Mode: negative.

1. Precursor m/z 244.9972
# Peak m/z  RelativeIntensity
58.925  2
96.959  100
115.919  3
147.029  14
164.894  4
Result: Reads as inorganic or metal-containing ion. (p = 0.65). Eluted at 75 s. Collision energy 30.

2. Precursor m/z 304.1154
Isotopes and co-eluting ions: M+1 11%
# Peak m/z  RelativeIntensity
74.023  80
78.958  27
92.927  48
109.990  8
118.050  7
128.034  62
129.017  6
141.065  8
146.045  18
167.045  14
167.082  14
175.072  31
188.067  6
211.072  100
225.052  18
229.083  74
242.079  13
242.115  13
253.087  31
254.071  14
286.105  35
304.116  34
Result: Neutral losses: H2O to 286.105, C2H5NO2 to 229.083, C5H7NO3 to 175.072. Fragments with one fitting formula: 128.034 C5H6NO3-, 118.050 C4H8NO3-, 74.023 C2H4NO2-. No formula scored well. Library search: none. Eluted at 84 s. Collision energy 30.

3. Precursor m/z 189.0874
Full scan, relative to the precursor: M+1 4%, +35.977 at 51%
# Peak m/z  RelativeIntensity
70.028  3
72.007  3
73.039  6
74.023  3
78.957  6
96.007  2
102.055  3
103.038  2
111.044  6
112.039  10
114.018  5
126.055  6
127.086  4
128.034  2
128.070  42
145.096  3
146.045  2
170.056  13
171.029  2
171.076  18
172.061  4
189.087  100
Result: Likely 2,6-diaminopimelic acid, NC(CCCC(N)C(=O)O)C(=O)O (C7H14N2O4, [M-H]-). Likely class: Carboxylic acids and derivatives. (p = 0.79). Eluted at 84 s. Collision energy 30.
Annotated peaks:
189.087: precursor
172.061: C7H10NO4-
171.076: C7H11N2O3-
146.045: C5H8NO4-
145.096: C6H13N2O2-
128.070: C6H10NO2-
128.034: C5H6NO3-
127.086: C6H11N2O-
126.055: C6H8NO2-
114.018: C4H4NO3-
112.039: C5H6NO2-
111.044: C6H7O2-
103.038: C4H7O3-
102.055: C4H8NO2- (*CCC(N)C(=O)O)
96.007: C4H2NO2-
74.023: C2H4NO2- glycinate
73.039: C2H5N2O-
72.007: C2H2NO2-
70.028: C3H4NO-
Candidates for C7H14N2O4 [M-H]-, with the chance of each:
2,6-diaminopimelic acid, NC(CCCC(N)C(=O)O)C(=O)O 0.79
2,5-diaminoheptanedioic acid, NC(CCC(N)C(=O)O)CC(=O)O 0.09
something else 0.12

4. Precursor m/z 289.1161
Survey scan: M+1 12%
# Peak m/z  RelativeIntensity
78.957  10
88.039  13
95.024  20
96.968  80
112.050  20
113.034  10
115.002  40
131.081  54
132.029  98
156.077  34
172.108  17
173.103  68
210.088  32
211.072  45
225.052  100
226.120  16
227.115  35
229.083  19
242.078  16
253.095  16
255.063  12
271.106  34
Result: [M-H]- of C10H18N4O6: Argininosuccinic acid, N=C(NCCCC(N)C(=O)O)NC(CC(=O)O)C(=O)O. Likely class: Carboxylic acids and derivatives. (p = 0.96). Eluted at 79 s. Collision energy 30.
Annotated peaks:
211.072: C9H11N2O4-
210.088: C9H12N3O3-
173.103: C6H13N4O2- (*NC(=N)NCCCC(N)C(=O)O)
172.108: C7H14N3O2-
156.077: C6H10N3O2- (*C(=N)NCCCC(N)C(=O)O)
132.029: C4H6NO4- (*NC(CC(=O)O)C(=O)O)
131.081: C5H11N2O2- (*NCCCC(N)C(=O)O)
115.002: C4H3O4- (*C(CC(=O)O)C(=O)O)
113.034: C4H5N2O2-
112.050: C4H6N3O-
95.024: C4H3N2O-
88.039: C3H6NO2-
Candidates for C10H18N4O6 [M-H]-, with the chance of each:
Argininosuccinic acid, N=C(NCCCC(N)C(=O)O)NC(CC(=O)O)C(=O)O 0.96
something else 0.04

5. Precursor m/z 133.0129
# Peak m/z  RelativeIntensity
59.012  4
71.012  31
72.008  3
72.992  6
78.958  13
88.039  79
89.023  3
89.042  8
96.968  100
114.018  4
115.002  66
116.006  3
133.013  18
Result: Composition C4H5O5-; not identified further. Some main peaks are unassigned, so the spectrum may be mixed. The spectrum may be mixed. Eluted at 83 s. Collision energy 30.

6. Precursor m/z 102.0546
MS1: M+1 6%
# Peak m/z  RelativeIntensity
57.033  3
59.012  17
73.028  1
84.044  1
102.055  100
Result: [M-H]- of C4H9NO2; best candidate, uncertain: gamma-Aminobutyric acid, NCCCC(=O)O. (p = 0.58). Eluted at 79 s. Collision energy 30.
Annotated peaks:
102.055: precursor
84.044: C4H6NO-
73.028: C3H5O2-
59.012: C2H3O2-
57.033: C3H5O-
Candidates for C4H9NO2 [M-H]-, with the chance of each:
gamma-Aminobutyric acid, NCCCC(=O)O 0.58
something else 0.42

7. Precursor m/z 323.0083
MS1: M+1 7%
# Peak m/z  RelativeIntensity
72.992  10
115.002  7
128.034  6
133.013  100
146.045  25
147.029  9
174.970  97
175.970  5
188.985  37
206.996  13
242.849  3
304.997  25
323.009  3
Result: Neutral losses: H2O to 304.997. Fragments with one fitting formula: 115.002 C4H3O4-, 72.992 C2HO3-. Formula candidates: C10H12ClN2O6S- 0.13. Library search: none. Eluted at 73 s. Collision energy 30.

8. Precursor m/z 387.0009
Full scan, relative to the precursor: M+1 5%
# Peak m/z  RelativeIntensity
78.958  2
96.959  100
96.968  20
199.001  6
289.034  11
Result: Reads as inorganic or metal-containing ion. (p = 0.65). Eluted at 76 s. Collision energy 30.

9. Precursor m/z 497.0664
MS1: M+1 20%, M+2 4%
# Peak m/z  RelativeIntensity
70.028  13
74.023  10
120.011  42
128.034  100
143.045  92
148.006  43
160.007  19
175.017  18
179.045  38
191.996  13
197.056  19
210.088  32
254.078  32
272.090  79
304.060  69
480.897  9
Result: Fragments with one fitting formula: 128.034 C5H6NO3-, 74.023 C2H4NO2-, 70.028 C3H4NO-. Formula candidates: C20H21N2O9S2- 0.09. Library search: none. Eluted at 68 s. Collision energy 30.

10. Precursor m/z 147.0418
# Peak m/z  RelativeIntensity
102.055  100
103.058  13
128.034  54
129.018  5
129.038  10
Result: No formula scored well. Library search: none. The spectrum may be mixed. Eluted at 80 s. Collision energy 30.

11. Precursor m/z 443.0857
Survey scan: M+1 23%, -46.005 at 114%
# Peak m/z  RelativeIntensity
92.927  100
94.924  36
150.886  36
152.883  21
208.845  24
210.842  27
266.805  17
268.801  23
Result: Reads as inorganic or metal-containing ion. (p = 0.65). Eluted at 85 s. Collision energy 30.

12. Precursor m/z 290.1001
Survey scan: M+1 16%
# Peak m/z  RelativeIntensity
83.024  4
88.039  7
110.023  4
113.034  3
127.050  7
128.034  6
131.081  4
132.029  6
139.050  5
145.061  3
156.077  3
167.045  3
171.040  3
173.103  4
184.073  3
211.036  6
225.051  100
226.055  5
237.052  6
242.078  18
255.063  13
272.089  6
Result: Neutral losses: H2O + NH3 to 255.063. Fragments with one fitting formula: 128.034 C5H6NO3-, 88.039 C3H6NO2-. No formula scored well. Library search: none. Eluted at 81 s. Collision energy 30.

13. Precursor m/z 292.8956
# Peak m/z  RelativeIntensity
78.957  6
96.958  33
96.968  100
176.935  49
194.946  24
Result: Reads as inorganic or metal-containing ion. (p = 0.65). Eluted at 77 s. Collision energy 30.

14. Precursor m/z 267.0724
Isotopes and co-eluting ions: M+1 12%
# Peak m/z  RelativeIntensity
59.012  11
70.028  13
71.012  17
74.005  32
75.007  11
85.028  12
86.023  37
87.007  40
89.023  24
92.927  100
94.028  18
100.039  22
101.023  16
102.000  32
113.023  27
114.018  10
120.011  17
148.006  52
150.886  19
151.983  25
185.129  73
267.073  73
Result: Fragments with one fitting formula: 114.018 C4H4NO3-, 89.023 C3H5O3-, 87.007 C3H3O3-, 86.023 C3H4NO2-, 71.012 C3H3O2-, 70.028 C3H4NO-, 59.012 C2H3O2-. No formula scored well. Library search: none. Eluted at 84 s. Collision energy 30.

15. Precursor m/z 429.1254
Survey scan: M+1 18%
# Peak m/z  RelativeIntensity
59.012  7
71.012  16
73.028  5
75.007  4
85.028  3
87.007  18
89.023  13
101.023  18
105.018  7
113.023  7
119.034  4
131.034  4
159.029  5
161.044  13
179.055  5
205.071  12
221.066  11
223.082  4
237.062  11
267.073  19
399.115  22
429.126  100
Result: Neutral losses: CH2O to 399.115, C6H10O5 to 267.073, C12H20O10 to 105.018. Formula candidates: C16H21N4O10- 0.66. The first would be C16H22N4O10 as [M-H]-. Assuming C16H21N4O10-: assigned ions: 399.115 C15H19N4O9-, 237.062 C9H9N4O4-, 113.023 C5H5O3-, 105.018 C3H5O4-, 101.023 C4H5O3-, 89.023 C3H5O3-, 87.007 C3H3O3-, 85.028 C4H5O2-, 75.007 C2H3O3-, 73.028 C3H5O2-, 71.012 C3H3O2-. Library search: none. Eluted at 83 s. Collision energy 30.

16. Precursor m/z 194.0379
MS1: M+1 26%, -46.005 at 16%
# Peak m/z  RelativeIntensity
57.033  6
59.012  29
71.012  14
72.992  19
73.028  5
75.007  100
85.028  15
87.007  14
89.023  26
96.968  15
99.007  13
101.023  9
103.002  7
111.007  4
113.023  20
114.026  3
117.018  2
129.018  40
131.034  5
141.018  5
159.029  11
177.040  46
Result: Composition C6H9O7-; not identified further. Likely class: Organooxygen compounds. The selected precursor is its M+1 isotope peak. (p = 0.97). Eluted at 80 s. Collision energy 30.

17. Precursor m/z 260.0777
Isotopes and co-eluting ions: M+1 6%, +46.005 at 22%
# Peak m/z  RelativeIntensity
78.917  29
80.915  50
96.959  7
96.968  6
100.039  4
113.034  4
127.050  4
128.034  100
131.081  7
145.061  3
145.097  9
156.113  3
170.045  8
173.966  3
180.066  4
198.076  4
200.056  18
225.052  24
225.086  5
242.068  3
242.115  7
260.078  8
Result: Likely formula C10H17NO8 ([M-H-H2O]-, ion C10H14NO7-). Another ion of the same compound would help confirm this. (p = 0.86). Eluted at 84 s. Collision energy 30.
Annotated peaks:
200.056: C8H10NO5-
198.076: C9H12NO4-
180.066: C9H10NO3-
170.045: C7H8NO4-
128.034: C5H6NO3-
100.039: C4H6NO2-

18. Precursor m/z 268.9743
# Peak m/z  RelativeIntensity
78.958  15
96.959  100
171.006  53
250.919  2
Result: Reads as inorganic or metal-containing ion. (p = 0.65). Eluted at 76 s. Collision energy 30.

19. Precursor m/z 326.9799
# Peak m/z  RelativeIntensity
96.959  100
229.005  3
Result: Reads as inorganic or metal-containing ion. This scan alone may not settle the call. (p = 0.78). Eluted at 75 s. Collision energy 30.

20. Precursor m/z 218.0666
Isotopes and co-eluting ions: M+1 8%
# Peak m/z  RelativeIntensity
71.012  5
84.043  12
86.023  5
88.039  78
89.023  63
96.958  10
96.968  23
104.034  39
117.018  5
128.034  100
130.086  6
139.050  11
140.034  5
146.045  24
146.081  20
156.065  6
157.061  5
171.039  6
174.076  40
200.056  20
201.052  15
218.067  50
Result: [M-H]- of C8H13NO6; best candidate, uncertain: N-lactoylglutamic acid, CC(O)C(=O)NC(CCC(=O)O)C(=O)O. Likely class: Carboxylic acids and derivatives. (p = 0.51). Eluted at 78 s. Collision energy 30.
Annotated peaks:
218.067: precursor
200.056: C8H10NO5-
174.076: C7H12NO4-
156.065: C7H10NO3-
146.081: C6H12NO3-
146.045: C5H8NO4-
140.034: C6H6NO3-
130.086: C6H12NO2-
128.034: C5H6NO3-
117.018: C4H5O4-
104.034: C3H6NO3-
89.023: C3H5O3-
88.039: C3H6NO2-
86.023: C3H4NO2-
84.043: C4H6NO-
71.012: C3H3O2-
Candidates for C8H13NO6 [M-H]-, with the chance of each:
N-lactoylglutamic acid, CC(O)C(=O)NC(CCC(=O)O)C(=O)O 0.51
2-[(2-methoxyacetyl)amino]pentanedioic acid, COCC(=O)NC(CCC(=O)O)C(=O)O 0.14
something else 0.35

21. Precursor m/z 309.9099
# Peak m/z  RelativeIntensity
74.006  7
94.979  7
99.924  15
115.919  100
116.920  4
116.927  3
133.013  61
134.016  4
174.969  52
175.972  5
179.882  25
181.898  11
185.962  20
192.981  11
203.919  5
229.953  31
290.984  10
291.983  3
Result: Reads as inorganic or metal-containing ion. (p = 0.65). Eluted at 73 s. Collision energy 30.

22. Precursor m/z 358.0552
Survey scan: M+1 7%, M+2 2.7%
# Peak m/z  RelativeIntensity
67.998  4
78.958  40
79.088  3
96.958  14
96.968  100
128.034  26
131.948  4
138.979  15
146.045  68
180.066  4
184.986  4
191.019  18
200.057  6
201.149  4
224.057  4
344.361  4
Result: Fragments with one fitting formula: 128.034 C5H6NO3-. No formula scored well. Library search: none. Eluted at 70 s. Collision energy 30.

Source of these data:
Species: Mus musculus
Mass spectrometer: Thermo Q Exactive Orbitrap
Strain: C57BL/6
Method: negative mode
Treatment: sham surgery
Material: kidney
Time: day 21 after surgery
Title: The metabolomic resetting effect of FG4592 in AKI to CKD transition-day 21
